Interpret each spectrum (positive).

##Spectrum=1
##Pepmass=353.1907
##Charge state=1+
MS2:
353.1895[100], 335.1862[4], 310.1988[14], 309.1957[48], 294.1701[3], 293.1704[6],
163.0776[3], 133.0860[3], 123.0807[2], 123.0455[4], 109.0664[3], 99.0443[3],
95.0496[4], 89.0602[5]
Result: Mass differences fit C2H4O2 to 293.1704. Small ions: 99.0443 C5H7O2+, 95.0496 C6H7O+, 89.0602 C4H9O2+. No confident formula. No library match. Retention time: 2.2 min.

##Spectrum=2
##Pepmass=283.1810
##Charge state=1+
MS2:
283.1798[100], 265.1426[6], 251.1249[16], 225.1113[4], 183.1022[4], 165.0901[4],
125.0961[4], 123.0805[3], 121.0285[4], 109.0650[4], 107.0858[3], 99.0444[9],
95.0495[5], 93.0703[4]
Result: Small ions: 109.0650 C7H9O+, 107.0858 C8H11+, 95.0495 C6H7O+, 93.0703 C7H9+. No confident formula. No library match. Retention time: 2.4 min.

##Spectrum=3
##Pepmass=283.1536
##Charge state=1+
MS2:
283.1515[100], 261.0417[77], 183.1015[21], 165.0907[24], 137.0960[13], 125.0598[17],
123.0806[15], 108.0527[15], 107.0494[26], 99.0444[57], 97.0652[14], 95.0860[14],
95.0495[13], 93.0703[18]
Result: Mass differences fit C6H10O4 to 137.0960. Small ions: 137.0960 C9H13O+, 125.0598 C7H9O2+, 107.0494 C7H7O+, 99.0444 C5H7O2+, 97.0652 C6H9O+, 95.0860 C7H11+, 95.0495 C6H7O+, 93.0703 C7H9+. No confident formula. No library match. Retention time: 2.8 min.

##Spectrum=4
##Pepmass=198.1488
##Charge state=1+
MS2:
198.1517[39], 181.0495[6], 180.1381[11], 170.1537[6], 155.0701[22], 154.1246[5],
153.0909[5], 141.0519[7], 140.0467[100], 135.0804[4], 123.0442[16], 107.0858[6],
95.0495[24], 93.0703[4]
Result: Ion formula C11H20NO2+; adduct and structure open. Some main peaks are unassigned, so the spectrum may be mixed. Retention time: 2.9 min.

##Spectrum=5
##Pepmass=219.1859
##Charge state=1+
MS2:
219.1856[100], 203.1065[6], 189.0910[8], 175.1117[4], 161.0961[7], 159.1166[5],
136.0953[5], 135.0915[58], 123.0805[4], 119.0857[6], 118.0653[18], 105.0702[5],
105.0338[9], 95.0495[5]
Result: Ion formula probably C14H23N2+. This spectrum alone may not be enough to confirm it. Retention time: 3.0 min.
Fragment ions: 105.0702 C8H9+; 118.0653 C8H8N+; 119.0857 C9H11+; 159.1166 C12H15+; 219.1856 precursor

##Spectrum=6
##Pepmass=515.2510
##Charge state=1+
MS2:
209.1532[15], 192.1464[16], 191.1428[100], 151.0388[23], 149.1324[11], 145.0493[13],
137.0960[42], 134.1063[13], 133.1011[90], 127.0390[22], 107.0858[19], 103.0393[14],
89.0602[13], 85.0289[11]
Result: Small ions: 149.1324 C11H17+, 145.0493 C6H9O4+, 137.0960 C9H13O+, 127.0390 C6H7O3+, 107.0858 C8H11+, 103.0393 C4H7O3+, 89.0602 C4H9O2+, 85.0289 C4H5O2+. Formula candidates: C29H36N2NaO5+ (score 0.11, explains 100%); C29H34F3N2O3+ (score 0.09, explains 92%). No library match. Retention time: 3.0 min.

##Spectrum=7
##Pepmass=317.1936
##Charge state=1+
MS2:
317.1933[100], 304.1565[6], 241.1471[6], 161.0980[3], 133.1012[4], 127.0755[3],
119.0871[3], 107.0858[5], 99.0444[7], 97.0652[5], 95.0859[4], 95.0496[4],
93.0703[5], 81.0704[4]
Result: Likely formula C14H30O6 ([M+Na]+, ion C14H30NaO6+). Another ion of the same compound would help confirm this. Retention time: 3.1 min.
Fragment ions: 81.0704 C6H9+; 93.0703 C7H9+; 95.0496 C6H7O+; 95.0859 C7H11+; 97.0652 C6H9O+; 99.0444 C5H7O2+; 107.0858 C8H11+; 127.0755 C7H11O2+; 317.1933 precursor

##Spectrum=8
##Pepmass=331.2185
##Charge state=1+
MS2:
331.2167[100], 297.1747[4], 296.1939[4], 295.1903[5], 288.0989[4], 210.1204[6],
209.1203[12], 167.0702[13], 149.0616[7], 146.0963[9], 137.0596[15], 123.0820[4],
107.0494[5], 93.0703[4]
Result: Small ions: 146.0963 C10H12N+, 107.0494 C7H7O+, 93.0703 C7H9+. No confident formula. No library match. Retention time: 3.4 min.

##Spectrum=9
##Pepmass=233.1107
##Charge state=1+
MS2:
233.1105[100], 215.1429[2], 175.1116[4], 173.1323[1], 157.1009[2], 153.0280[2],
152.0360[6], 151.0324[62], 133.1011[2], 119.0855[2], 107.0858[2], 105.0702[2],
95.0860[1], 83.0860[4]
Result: [M+H]+ of C13H16N2S; a weak lead is N-Cyclohexyl-1,3-benzothiazol-2-amine, c1ccc2sc(NC3CCCCC3)nc2c1 or something close to it. Retention time: 3.6 min.
Fragment ions: 83.0860 C6H11+; 151.0324 C7H7N2S+; 233.1105 precursor
Chance of each structure for C13H16N2S [M+H]+: 0.33 N-Cyclohexyl-1,3-benzothiazol-2-amine, c1ccc2sc(NC3CCCCC3)nc2c1; 0.03 3-cyclohexyl-1H-benzimidazole-2-thione, S=c1[nH]c2ccccc2n1C1CCCCC1; 0.64 none of these

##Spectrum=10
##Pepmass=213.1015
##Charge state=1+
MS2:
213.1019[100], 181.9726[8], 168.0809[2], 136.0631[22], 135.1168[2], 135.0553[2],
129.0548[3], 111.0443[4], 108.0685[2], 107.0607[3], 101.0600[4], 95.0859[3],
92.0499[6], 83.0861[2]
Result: Tentatively N-(4-anilinophenyl)formamide, O=CNc1ccc(Nc2ccccc2)cc1 (C13H12N2O, [M+H]+). Retention time: 3.8 min.
Fragment ions: 92.0499 C6H6N+; 107.0607 C6H7N2+; 135.0553 C7H7N2O+; 136.0631 C7H8N2O+•; 168.0809 C12H10N+; 213.1019 precursor
Chance of each structure for C13H12N2O [M+H]+: 0.58 N-(4-anilinophenyl)formamide, O=CNc1ccc(Nc2ccccc2)cc1; 0.42 none of these

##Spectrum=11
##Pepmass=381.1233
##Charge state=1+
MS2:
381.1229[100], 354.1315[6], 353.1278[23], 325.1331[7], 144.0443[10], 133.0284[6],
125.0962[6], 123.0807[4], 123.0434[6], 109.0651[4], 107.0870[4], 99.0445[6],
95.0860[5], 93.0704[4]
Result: Mass differences fit CO to 353.1278. Small ions: 109.0651 C7H9O+, 99.0445 C5H7O2+, 95.0860 C7H11+, 93.0704 C7H9+. No confident formula. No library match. Retention time: 3.8 min.

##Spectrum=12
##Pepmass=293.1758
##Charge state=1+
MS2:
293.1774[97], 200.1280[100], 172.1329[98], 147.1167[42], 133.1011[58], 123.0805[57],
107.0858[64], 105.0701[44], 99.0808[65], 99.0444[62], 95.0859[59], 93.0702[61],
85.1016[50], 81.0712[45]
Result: Small ions: 147.1167 C11H15+, 107.0858 C8H11+, 105.0701 C8H9+, 99.0808 C6H11O+, 99.0444 C5H7O2+, 95.0859 C7H11+, 93.0702 C7H9+, 85.1016 C6H13+. No confident formula. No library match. Retention time: 4.0 min.

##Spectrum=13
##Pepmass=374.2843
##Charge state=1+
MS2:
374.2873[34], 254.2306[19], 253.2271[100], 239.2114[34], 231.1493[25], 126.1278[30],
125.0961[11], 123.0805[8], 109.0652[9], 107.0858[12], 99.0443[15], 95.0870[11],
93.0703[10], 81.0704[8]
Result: Small ions: 126.1278 C8H16N+, 109.0652 C7H9O+, 107.0858 C8H11+, 99.0443 C5H7O2+, 93.0703 C7H9+, 81.0704 C6H9+. No confident formula. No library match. Retention time: 4.0 min.

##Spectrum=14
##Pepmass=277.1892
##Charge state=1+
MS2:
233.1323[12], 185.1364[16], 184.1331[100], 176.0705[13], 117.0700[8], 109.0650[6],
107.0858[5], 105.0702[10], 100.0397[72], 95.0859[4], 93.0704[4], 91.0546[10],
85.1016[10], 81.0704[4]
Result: Small ions: 109.0650 C7H9O+, 100.0397 C4H6NO2+, 85.1016 C6H13+. No confident formula. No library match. Retention time: 4.1 min.

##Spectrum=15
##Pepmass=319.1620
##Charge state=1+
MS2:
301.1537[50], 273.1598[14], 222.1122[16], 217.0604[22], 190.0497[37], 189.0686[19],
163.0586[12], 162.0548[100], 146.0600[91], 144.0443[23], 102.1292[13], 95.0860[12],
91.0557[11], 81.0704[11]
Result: Small ions: 95.0860 C7H11+, 81.0704 C6H9+. No confident formula. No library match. Retention time: 4.1 min.

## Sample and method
Listed for the study as a whole: Homo sapiens, environmental samples
MS platform: Orbitrap (Q-Exactive)
Study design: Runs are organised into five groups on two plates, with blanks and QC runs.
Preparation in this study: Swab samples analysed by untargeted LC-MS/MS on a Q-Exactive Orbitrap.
Material: swab
